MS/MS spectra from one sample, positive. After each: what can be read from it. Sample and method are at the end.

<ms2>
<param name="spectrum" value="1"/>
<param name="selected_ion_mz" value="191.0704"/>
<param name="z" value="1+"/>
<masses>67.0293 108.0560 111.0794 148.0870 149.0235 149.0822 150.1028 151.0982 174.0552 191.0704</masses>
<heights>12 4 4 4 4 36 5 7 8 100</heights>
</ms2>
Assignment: Tentative composition C11H11O3+. Another ion of the same compound would help confirm this. RT = 11.7 min

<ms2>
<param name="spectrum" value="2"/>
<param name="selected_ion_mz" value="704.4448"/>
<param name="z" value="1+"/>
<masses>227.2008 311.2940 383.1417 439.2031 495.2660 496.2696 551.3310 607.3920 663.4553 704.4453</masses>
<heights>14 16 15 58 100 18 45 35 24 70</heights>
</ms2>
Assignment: Tentative composition C36H63N3NaO9+. This scan alone may not settle the call. RT = 11.7 min

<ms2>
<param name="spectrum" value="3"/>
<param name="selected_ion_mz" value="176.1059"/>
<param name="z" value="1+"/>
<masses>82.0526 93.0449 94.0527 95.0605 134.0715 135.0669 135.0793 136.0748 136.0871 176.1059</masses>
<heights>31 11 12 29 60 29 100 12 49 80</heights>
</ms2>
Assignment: Fragments with one fitting formula: 136.0871 C7H10N3+, 135.0669 C6H7N4+, 134.0715 C7H8N3+. RT = 11.7 min

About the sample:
Mass spectrometer: Q Exactive
Run type: blank
Method: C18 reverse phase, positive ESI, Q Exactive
Project: Chemical and Genetic Fungal Diversity
Tags: LCMS, ALTERNARIA
